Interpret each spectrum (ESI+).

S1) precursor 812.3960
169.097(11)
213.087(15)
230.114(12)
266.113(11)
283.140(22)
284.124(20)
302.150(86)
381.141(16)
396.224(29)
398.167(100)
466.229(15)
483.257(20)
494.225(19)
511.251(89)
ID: Ion C38H54N9O11+, likely [M+H]+ of C38H53N9O11; structure open. Estimated probability 0.78. Retention time: 212 s.
Peaks: 169.097 C8H13N2O2+ | 213.087 C9H13N2O4+ | 302.150 C16H20N3O3+

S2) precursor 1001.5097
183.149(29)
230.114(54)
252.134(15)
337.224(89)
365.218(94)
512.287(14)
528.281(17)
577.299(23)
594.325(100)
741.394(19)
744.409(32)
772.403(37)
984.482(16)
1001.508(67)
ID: Tentatively CCC(C)C(NC(=O)C1CCCN1C(=O)CNC(=O)C1CCCN1C(=O)C(Cc1ccccc1)NC(=O)C1CCCN1C(=O)C(N)Cc1ccc(O)cc1)C(=O)N1CCCC1C(=O)NC(CC(N)=O)C(=O)O or a related isomer (C50H68N10O12, [M+H]+). Class: Carboxylic acids and derivatives. Estimated probability 0.51. Retention time: 212 s.
Chance of each structure for C50H68N10O12 [M+H]+: 38% CCC(C)C(NC(=O)C1CCCN1C(=O)CNC(=O)C1CCCN1C(=O)C(Cc1ccccc1)NC(=O)C1CCCN1C(=O)C(N)Cc1ccc(O)cc1)C(=O)N1CCCC1C(=O)NC(CC(N)=O)C(=O)O | 62% none of these
Peaks: 183.149 C10H19N2O+ | 252.134 C12H18N3O3+ | 984.482 C50H66N9O12+ (loss of NH3) | 1001.508 C50H69N10O12+ precursor

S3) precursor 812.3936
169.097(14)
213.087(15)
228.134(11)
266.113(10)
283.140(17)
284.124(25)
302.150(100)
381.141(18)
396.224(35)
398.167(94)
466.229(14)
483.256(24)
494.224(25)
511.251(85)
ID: Ion C38H54N9O11+, likely [M+H]+ of C38H53N9O11; structure open. Estimated probability 0.78. Retention time: 213 s.
Peaks: 169.097 C8H13N2O2+ | 213.087 C9H13N2O4+ | 228.134 C10H18N3O3+ | 302.150 C16H20N3O3+

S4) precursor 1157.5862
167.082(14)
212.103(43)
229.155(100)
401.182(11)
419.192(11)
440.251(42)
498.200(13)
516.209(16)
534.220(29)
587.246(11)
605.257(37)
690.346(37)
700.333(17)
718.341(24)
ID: Small ions: 167.082 C8H11N2O2+. Retention time: 221 s.

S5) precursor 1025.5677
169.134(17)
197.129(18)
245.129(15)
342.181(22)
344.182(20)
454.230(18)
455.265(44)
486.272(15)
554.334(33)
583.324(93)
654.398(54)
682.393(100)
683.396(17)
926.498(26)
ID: Tentative composition C50H77N10O13+. Estimated probability 0.51. Retention time: 223 s.
Peaks: 169.134 C9H17N2O+ | 197.129 C10H17N2O2+ | 245.129 C14H17N2O2+ | 342.181 C19H24N3O3+ | 926.498 C45H68N9O12+ (loss of C5H9NO)

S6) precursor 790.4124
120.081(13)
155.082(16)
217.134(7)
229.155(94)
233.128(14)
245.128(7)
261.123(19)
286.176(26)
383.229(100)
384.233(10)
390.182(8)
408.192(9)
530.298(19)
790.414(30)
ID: Likely CCC(C)C(NC(=O)C1CCCN1C(=O)CNC(=O)C1CCCN1C(=O)C(Cc1ccccc1)NC(=O)C1CCCN1C(=O)C(N)Cc1ccc(O)cc1)C(=O)O or a close isomer (C41H55N7O9, [M+H]+). Estimated probability 0.72. Retention time: 226 s.
Chance of each structure for C41H55N7O9 [M+H]+: 72% CCC(C)C(NC(=O)C1CCCN1C(=O)CNC(=O)C1CCCN1C(=O)C(Cc1ccccc1)NC(=O)C1CCCN1C(=O)C(N)Cc1ccc(O)cc1)C(=O)O | 28% none of these
Peaks: 120.081 C8H10N+ | 155.082 C7H11N2O2+ | 217.134 C13H17N2O+ | 229.155 C11H21N2O3+ | 233.128 C13H17N2O2+ | 245.128 C14H17N2O2+ | 261.123 C14H17N2O3+ | 390.182 C23H24N3O3+ | 530.298 C27H40N5O6+ | 790.414 C41H56N7O9+ precursor

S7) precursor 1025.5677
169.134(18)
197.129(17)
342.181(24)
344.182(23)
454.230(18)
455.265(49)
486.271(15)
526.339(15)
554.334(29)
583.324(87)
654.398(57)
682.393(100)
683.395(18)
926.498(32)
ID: Tentative composition C50H77N10O13+. Estimated probability 0.52. Retention time: 228 s.
Peaks: 169.134 C9H17N2O+ | 197.129 C10H17N2O2+ | 342.181 C19H24N3O3+ | 926.498 C45H68N9O12+ (loss of C5H9NO)

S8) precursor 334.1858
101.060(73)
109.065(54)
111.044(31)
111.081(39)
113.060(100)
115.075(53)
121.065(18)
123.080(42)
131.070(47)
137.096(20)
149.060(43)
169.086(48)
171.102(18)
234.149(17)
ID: Ion C15H28NO7+, likely [M+NH4]+ of C15H24O7; structure open. Estimated probability 0.87. Retention time: 261 s.
Peaks: 101.060 C5H9O2+ | 109.065 C7H9O+ | 111.044 C6H7O2+ | 111.081 C7H11O+ | 113.060 C6H9O2+ | 115.075 C6H11O2+ | 121.065 C8H9O+ | 123.080 C8H11O+ | 131.070 C6H11O3+ | 137.096 C9H13O+ | 149.060 C9H9O2+ | 169.086 C9H13O3+ | 171.102 C9H15O3+ | 234.149 C14H20NO2+

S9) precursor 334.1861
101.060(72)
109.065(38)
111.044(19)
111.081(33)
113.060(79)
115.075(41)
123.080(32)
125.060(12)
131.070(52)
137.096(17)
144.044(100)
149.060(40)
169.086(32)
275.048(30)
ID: Tentative composition C15H28NO7+. A better scan would help confirm this. Estimated probability 0.85. Retention time: 268 s.
Peaks: 101.060 C5H9O2+ | 109.065 C7H9O+ | 111.044 C6H7O2+ | 111.081 C7H11O+ | 113.060 C6H9O2+ | 115.075 C6H11O2+ | 123.080 C8H11O+ | 125.060 C7H9O2+ | 131.070 C6H11O3+ | 137.096 C9H13O+ | 149.060 C9H9O2+ | 169.086 C9H13O3+

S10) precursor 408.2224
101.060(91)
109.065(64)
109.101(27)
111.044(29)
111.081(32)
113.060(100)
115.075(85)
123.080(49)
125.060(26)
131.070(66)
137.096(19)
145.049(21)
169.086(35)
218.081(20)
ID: Tentative composition C18H34NO9+. Estimated probability 0.76. Retention time: 273 s.
Peaks: 101.060 C5H9O2+ | 109.065 C7H9O+ | 109.101 C8H13+ | 111.044 C6H7O2+ | 111.081 C7H11O+ | 113.060 C6H9O2+ | 115.075 C6H11O2+ | 123.080 C8H11O+ | 125.060 C7H9O2+ | 131.070 C6H11O3+ | 137.096 C9H13O+ | 145.049 C6H9O4+ | 169.086 C9H13O3+ | 218.081 C12H12NO3+

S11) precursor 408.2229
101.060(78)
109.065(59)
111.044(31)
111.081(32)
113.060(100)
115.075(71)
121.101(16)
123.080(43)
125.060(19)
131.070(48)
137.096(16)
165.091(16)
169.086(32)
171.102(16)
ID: Ion C18H34NO9+, likely [M+NH4]+ of C18H30O9; structure open. Estimated probability 0.76. Retention time: 278 s.
Peaks: 101.060 C5H9O2+ | 109.065 C7H9O+ | 111.044 C6H7O2+ | 111.081 C7H11O+ | 113.060 C6H9O2+ | 115.075 C6H11O2+ | 121.101 C9H13+ | 123.080 C8H11O+ | 125.060 C7H9O2+ | 131.070 C6H11O3+ | 137.096 C9H13O+ | 165.091 C10H13O2+ | 169.086 C9H13O3+ | 171.102 C9H15O3+

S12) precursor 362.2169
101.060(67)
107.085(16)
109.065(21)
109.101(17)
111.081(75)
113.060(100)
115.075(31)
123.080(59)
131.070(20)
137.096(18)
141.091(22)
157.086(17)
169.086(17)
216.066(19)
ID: Ion C17H32NO7+, likely [M+NH4]+ of C17H28O7; structure open. Estimated probability 0.76. Retention time: 371 s.
Peaks: 101.060 C5H9O2+ | 107.085 C8H11+ | 109.065 C7H9O+ | 109.101 C8H13+ | 111.081 C7H11O+ | 113.060 C6H9O2+ | 115.075 C6H11O2+ | 123.080 C8H11O+ | 131.070 C6H11O3+ | 137.096 C9H13O+ | 141.091 C8H13O2+ | 157.086 C8H13O3+ | 169.086 C9H13O3+

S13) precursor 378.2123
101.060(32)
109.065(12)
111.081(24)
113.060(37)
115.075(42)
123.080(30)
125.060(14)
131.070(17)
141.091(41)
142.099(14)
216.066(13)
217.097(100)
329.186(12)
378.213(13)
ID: Tentative composition C17H32NO8+. Estimated probability 0.58. Retention time: 389 s.
Peaks: 101.060 C5H9O2+ | 109.065 C7H9O+ | 111.081 C7H11O+ | 113.060 C6H9O2+ | 115.075 C6H11O2+ | 123.080 C8H11O+ | 125.060 C7H9O2+ | 131.070 C6H11O3+ | 141.091 C8H13O2+ | 378.213 C17H32NO8+ precursor

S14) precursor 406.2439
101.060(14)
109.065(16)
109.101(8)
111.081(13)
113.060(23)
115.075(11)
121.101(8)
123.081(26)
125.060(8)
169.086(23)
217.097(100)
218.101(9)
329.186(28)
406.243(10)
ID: Small ions: 125.060 C7H9O2+, 123.081 C8H11O+, 121.101 C9H13+, 113.060 C6H9O2+, 111.081 C7H11O+, 109.101 C8H13+, 109.065 C7H9O+, 101.060 C5H9O2+. Retention time: 389 s.

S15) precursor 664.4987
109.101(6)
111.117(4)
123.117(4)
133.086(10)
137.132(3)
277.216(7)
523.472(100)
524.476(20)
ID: Small ions: 133.086 C6H13O3+, 109.101 C8H13+. Retention time: 443 s.

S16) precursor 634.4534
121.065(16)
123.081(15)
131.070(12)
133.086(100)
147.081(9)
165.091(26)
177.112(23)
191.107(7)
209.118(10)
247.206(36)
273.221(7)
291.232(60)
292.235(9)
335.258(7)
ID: [M+NH4]+ of C33H60O10; best candidate, uncertain: Nonoxynol-9, CCCCCCCCCc1ccc(OCCOCCOCCOCCOCCOCCOCCOCCOCCO)cc1. Class: Phenol ethers. Estimated probability 0.64. Retention time: 458 s.
Chance of each structure for C33H60O10 [M+NH4]+: 64% Nonoxynol-9, CCCCCCCCCc1ccc(OCCOCCOCCOCCOCCOCCOCCOCCOCCO)cc1 | 6% CCC(C)CC(C)(CC)c1ccc(OCCOCCOCCOCCOCCOCCOCCOCCOCCO)cc1 | 5% CCC(C)CCC(CC)c1ccc(OCCOCCOCCOCCOCCOCCOCCOCCOCCO)cc1 | 4% CCCCCCC(C)(C)c1ccc(OCCOCCOCCOCCOCCOCCOCCOCCOCCO)cc1 | 21% none of these
Peaks: 121.065 C8H9O+ | 123.081 C8H11O+ | 131.070 C6H11O3+ | 133.086 C6H13O3+ | 147.081 C10H11O+ | 165.091 C10H13O2+ | 177.112 C8H17O4+ | 191.107 C12H15O2+ | 209.118 C12H17O3+ | 247.206 C17H27O+ | 273.221 C19H29O+ | 291.232 C19H31O2+ | 335.258 C21H35O3+

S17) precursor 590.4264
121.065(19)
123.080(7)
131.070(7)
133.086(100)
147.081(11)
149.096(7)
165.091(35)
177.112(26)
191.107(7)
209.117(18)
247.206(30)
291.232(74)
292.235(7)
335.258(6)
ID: Tentatively CCCCCCCCCc1ccc(OCCOCCOCCOCCOCCOCCOCCOCCO)cc1 or a related isomer (C31H56O9, [M+NH4]+). Estimated probability 0.52. Retention time: 464 s.
Chance of each structure for C31H56O9 [M+NH4]+: 32% CCCCCCCCCc1ccc(OCCOCCOCCOCCOCCOCCOCCOCCO)cc1 | 6% CCCCCCC(C)(C)c1ccc(OCCOCCOCCOCCOCCOCCOCCOCCO)cc1 | 4% CCC(C)CCC(CC)c1ccc(OCCOCCOCCOCCOCCOCCOCCOCCO)cc1 | 4% CCCCC(CCCC)c1ccc(OCCOCCOCCOCCOCCOCCOCCOCCO)cc1 | 3% CCCCCC(C)(CC)c1ccc(OCCOCCOCCOCCOCCOCCOCCOCCO)cc1 | 51% none of these
Peaks: 121.065 C8H9O+ | 123.080 C8H11O+ | 131.070 C6H11O3+ | 147.081 C10H11O+ | 149.096 C10H13O+ | 165.091 C10H13O2+ | 191.107 C12H15O2+ | 209.117 C12H17O3+ | 247.206 C17H27O+ | 291.232 C19H31O2+

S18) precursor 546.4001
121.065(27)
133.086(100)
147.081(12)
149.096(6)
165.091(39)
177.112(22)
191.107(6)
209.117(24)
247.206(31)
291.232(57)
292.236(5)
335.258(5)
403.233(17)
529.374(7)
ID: Tentatively CCCCCCCCCc1ccc(OCCOCCOCCOCCOCCOCCOCCO)cc1 or a related isomer (C29H52O8, [M+NH4]+). Estimated probability 0.51. Retention time: 465 s.
Chance of each structure for C29H52O8 [M+NH4]+: 21% CCCCCCCCCc1ccc(OCCOCCOCCOCCOCCOCCOCCO)cc1 | 17% CCCCCCC(C)(C)c1ccc(OCCOCCOCCOCCOCCOCCOCCO)cc1 | 62% none of these
Peaks: 121.065 C8H9O+ | 147.081 C10H11O+ | 149.096 C10H13O+ | 165.091 C10H13O2+ | 191.107 C12H15O2+ | 209.117 C12H17O3+ | 247.206 C17H27O+ | 291.232 C19H31O2+ | 403.233 C20H35O8+ | 529.374 C29H53O8+ (loss of NH3)

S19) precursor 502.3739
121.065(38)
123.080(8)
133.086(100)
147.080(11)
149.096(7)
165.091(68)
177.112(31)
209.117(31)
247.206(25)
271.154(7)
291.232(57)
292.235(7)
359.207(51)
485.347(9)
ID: Tentatively CCCCCCCCCc1ccc(OCCOCCOCCOCCOCCOCCO)cc1 or a related isomer (C27H48O7, [M+NH4]+). Class: Benzene and substituted derivatives. Estimated probability 0.51. Retention time: 467 s.
Chance of each structure for C27H48O7 [M+NH4]+: 37% CCCCCCCCCc1ccc(OCCOCCOCCOCCOCCOCCO)cc1 | 29% CCCCCCC(C)(C)c1ccc(OCCOCCOCCOCCOCCOCCO)cc1 | 4% CCC(C)CCC(CC)c1ccc(OCCOCCOCCOCCOCCOCCO)cc1 | 30% none of these
Peaks: 121.065 C8H9O+ | 123.080 C8H11O+ | 147.080 C10H11O+ | 149.096 C10H13O+ | 165.091 C10H13O2+ | 209.117 C12H17O3+ | 247.206 C17H27O+ | 271.154 C14H23O5+ | 359.207 C18H31O7+ | 485.347 C27H49O7+ (loss of NH3)

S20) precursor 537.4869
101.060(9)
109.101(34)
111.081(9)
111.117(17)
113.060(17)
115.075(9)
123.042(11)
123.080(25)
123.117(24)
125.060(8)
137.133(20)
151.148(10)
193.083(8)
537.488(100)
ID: Ranked ion formulas (unconfirmed): C34H65O4+ (91% of fragment height). Under C34H65O4+: fragments: 151.148 C11H19+, 137.133 C10H17+, 125.060 C7H9O2+, 123.117 C9H15+, 123.080 C8H11O+, 115.075 C6H11O2+, 113.060 C6H9O2+, 111.117 C8H15+, 111.081 C7H11O+, 109.101 C8H13+, 101.060 C5H9O2+. Retention time: 473 s.

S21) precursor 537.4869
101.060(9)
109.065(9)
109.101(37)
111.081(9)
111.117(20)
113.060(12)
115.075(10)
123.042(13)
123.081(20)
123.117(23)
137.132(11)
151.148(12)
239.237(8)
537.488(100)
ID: Ranked ion formulas (unconfirmed): C34H65O4+ (84% of fragment height). Under C34H65O4+: fragment formulas: 239.237 C16H31O+, 151.148 C11H19+, 137.132 C10H17+, 123.117 C9H15+, 123.081 C8H11O+, 115.075 C6H11O2+, 113.060 C6H9O2+, 111.117 C8H15+, 111.081 C7H11O+, 109.101 C8H13+, 109.065 C7H9O+, 101.060 C5H9O2+. Retention time: 478 s.

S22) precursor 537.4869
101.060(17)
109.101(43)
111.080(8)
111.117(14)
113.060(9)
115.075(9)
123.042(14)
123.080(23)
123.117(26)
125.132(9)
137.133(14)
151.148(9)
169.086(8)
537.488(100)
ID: Ranked ion formulas (unconfirmed): C34H65O4+ (84% of fragment height). Under C34H65O4+: fragments: 169.086 C9H13O3+, 151.148 C11H19+, 137.133 C10H17+, 125.132 C9H17+, 123.117 C9H15+, 123.080 C8H11O+, 115.075 C6H11O2+, 113.060 C6H9O2+, 111.117 C8H15+, 111.080 C7H11O+, 109.101 C8H13+, 101.060 C5H9O2+. Retention time: 484 s.

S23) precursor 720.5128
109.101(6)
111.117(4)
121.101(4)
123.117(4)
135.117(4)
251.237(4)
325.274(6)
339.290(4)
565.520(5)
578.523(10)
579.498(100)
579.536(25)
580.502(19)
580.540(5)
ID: Tentative composition C38H75NO9P+. Estimated probability 0.58. Retention time: 490 s.
Peaks: 109.101 C8H13+ | 111.117 C8H15+ | 135.117 C10H15+ | 251.237 C17H31O+ | 325.274 C20H37O3+ | 339.290 C21H39O3+ | 565.520 C36H69O4+ | 579.498 C36H67O5+ | 579.536 C37H71O4+

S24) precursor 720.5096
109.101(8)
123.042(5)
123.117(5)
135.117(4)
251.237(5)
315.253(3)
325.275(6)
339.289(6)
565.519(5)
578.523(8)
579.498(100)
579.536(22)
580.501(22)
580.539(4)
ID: Small ions: 123.117 C9H15+, 109.101 C8H13+. Retention time: 496 s.

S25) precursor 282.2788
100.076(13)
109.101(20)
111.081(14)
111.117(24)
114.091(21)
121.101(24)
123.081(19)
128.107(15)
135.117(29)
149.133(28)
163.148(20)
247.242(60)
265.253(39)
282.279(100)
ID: A weak lead: FA 18:1 amide, C18H35NO, [M+H]+. Estimated probability 0.52. Retention time: 499 s.
Peaks: 100.076 C5H10NO+ | 109.101 C8H13+ | 111.081 C7H11O+ | 111.117 C8H15+ | 114.091 C6H12NO+ | 121.101 C9H13+ | 123.081 C8H11O+ | 128.107 C7H14NO+ | 135.117 C10H15+ | 149.133 C11H17+ | 247.242 C18H31+ (loss of H2O + NH3) | 265.253 C18H33O+ (loss of NH3) | 282.279 C18H36NO+ precursor

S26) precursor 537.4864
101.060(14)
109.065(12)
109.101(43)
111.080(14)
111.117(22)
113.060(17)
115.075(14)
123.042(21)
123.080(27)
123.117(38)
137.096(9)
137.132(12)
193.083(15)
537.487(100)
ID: Small ions: 137.132 C10H17+, 123.117 C9H15+, 111.117 C8H15+, 109.101 C8H13+. Ranked ion formulas (unconfirmed): C34H65O4+ (67% of fragment height). Retention time: 503 s.

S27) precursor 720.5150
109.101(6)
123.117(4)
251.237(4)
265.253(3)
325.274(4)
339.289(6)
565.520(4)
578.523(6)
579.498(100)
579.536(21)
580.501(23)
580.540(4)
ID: Tentative composition C38H75NO9P+. Estimated probability 0.58. Retention time: 505 s.
Peaks: 109.101 C8H13+ | 123.117 C9H15+ | 339.289 C21H39O3+ | 579.498 C36H67O5+ | 579.536 C37H71O4+

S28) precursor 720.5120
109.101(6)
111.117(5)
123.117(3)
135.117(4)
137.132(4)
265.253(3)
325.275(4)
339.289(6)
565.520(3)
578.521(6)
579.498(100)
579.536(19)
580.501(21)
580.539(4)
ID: Tentative composition C38H75NO9P+. Estimated probability 0.58. Retention time: 505 s.
Peaks: 109.101 C8H13+ | 111.117 C8H15+ | 339.289 C21H39O3+ | 579.498 C36H67O5+ | 579.536 C37H71O4+

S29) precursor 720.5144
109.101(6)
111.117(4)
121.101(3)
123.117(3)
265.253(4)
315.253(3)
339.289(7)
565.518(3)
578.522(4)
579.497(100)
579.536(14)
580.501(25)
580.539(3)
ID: Tentative composition C38H75NO9P+. Estimated probability 0.58. Retention time: 510 s.
Peaks: 109.101 C8H13+ | 111.117 C8H15+ | 265.253 C18H33O+ | 339.289 C21H39O3+ | 579.497 C36H67O5+ | 579.536 C37H71O4+

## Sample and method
Organism or sample type: Streptomyces sp.
MS platform: Q Exactive
Time: 14 days
Medium: ISP-2 agar
Method: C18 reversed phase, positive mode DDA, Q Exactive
Material: culture extract
Extract: methanol
Data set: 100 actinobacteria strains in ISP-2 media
Tags: Streptomyces, Natural Products, Actinobacteria
